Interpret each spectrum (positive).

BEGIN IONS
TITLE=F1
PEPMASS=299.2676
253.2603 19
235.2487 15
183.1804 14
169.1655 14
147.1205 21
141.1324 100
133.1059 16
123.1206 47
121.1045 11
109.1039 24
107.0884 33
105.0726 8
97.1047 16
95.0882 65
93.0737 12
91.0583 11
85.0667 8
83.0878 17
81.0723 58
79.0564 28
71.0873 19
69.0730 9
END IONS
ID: Precursor loses CH2O2 to 253.2603, CH2O2 + H2O to 235.2487. Fragments with one fitting formula: 85.0667 C5H9O+, 71.0873 C5H11+. No formula scored well. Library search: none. Elutes at 441 s.

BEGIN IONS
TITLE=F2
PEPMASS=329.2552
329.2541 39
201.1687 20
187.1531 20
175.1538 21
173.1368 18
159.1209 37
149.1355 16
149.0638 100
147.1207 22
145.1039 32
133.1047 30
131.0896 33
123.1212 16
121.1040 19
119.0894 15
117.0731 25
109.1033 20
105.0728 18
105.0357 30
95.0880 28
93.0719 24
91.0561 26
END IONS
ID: Fragments with one fitting formula: 109.1033 C8H13+, 93.0719 C7H9+. No formula scored well. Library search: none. Elutes at 476 s.

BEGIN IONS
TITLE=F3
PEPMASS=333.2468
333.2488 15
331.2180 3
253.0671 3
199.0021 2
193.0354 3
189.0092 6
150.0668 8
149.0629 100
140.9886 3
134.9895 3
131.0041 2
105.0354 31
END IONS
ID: Candidate ion formulas, none certain: C18H37O3S+ (62% of fragment height). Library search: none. Elutes at 484 s.

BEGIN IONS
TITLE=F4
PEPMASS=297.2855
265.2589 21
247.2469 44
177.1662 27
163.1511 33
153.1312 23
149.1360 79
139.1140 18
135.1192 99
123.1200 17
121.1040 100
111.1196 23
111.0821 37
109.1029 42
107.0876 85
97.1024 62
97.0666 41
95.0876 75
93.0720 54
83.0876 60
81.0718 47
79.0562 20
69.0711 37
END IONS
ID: Precursor loses CH4O to 265.2589. Fragments with one fitting formula: 97.1024 C7H13+, 97.0666 C6H9O+, 95.0876 C7H11+, 93.0720 C7H9+, 83.0876 C6H11+, 81.0718 C6H9+, 79.0562 C6H7+, 69.0711 C5H9+. No formula scored well. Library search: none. Elutes at 488 s.

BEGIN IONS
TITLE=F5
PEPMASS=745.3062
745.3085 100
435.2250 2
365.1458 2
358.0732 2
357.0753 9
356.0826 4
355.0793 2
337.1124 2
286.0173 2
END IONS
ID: Candidate ion formulas, none certain: C38H49O15+ (100% of fragment height); C33H49N2O17+ (100% of fragment height). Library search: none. Elutes at 502 s.

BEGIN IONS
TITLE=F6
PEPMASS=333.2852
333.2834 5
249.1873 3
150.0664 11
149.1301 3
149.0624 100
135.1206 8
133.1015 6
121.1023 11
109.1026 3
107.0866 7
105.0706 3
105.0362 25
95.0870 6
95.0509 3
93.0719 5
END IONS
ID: Fragments with one fitting formula: 121.1023 C9H13+, 107.0866 C8H11+, 95.0870 C7H11+. No formula scored well. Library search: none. Elutes at 510 s.

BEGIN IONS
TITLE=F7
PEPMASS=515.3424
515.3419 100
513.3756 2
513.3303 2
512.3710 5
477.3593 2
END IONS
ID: The ion is C29H48NaO6+. Another ion of the same compound would help confirm this. Elutes at 515 s.

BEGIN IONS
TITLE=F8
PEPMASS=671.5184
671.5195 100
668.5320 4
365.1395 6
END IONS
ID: Tentative composition C37H72N2O6P+. A better scan would help confirm this. Elutes at 523 s.

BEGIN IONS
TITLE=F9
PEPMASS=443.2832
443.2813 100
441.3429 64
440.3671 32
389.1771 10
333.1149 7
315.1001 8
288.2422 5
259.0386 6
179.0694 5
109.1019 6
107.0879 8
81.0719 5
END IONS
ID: Fragments with one fitting formula: 109.1019 C8H13+, 81.0719 C6H9+. No formula scored well. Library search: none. Elutes at 547 s.

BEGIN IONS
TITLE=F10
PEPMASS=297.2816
265.2573 22
247.2457 26
177.1670 24
153.1264 16 C10H17O+
149.1344 53 C11H17+
139.1111 16 C9H15O+
135.1188 100 C10H15+
125.0973 18 C8H13O+
121.1027 40 C9H13+
115.9654 25
111.0805 34 C7H11O+
109.1017 22 C8H13+
107.0858 62 C8H11+
105.0328 18
97.1008 54 C7H13+
97.0655 34 C6H9O+
95.0850 42 C7H11+
93.0706 45 C7H9+
91.0561 16 C7H7+
83.0857 50 C6H11+
81.0712 38 C6H9+
79.0534 24 C6H7+
END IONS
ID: Likely formula C19H36O2 ([M+H]+, ion C19H37O2+). Class: Fatty Acyls. Estimated probability 0.81. Elutes at 568 s.

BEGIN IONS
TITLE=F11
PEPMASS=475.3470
473.3513 5
472.3262 3
337.1133 7
310.2887 22
309.2829 86 C20H37O2+
309.2236 3
150.0667 10
149.0614 100 C9H9O2+
121.1031 3
105.0350 14 C7H5O+
END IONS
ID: [M+H]+ of C29H46O5; a weak lead is 2-[2-[(Z)-octadec-9-enoyl]oxyethoxy]ethyl benzoate, CCCCCCCCC=CCCCCCCCC(=O)OCCOCCOC(=O)c1ccccc1 or something close to it. Class: Benzene and substituted derivatives. Estimated probability 0.53. Elutes at 581 s.
Candidates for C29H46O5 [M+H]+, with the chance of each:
  2-[2-[(Z)-octadec-9-enoyl]oxyethoxy]ethyl benzoate, CCCCCCCCC=CCCCCCCCC(=O)OCCOCCOC(=O)c1ccccc1: 0.53
  none of these: 0.47

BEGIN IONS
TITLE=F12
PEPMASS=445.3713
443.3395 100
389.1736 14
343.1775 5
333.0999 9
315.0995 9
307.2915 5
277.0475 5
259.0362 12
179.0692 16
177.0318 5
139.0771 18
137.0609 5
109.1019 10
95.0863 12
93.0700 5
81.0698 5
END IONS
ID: Tentative composition C29H49O3+. A better scan would help confirm this. Some main peaks are unassigned, so the spectrum may be mixed. Elutes at 612 s.

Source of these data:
Sample origin: Homo sapiens
MS platform: maXis
Preparation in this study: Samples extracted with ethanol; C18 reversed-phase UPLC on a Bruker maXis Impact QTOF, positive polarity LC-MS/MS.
Method: C18 RP-UPLC maXis Impact positive mode
Material: feces
Clinical group: healthy late preterm infant
Keywords: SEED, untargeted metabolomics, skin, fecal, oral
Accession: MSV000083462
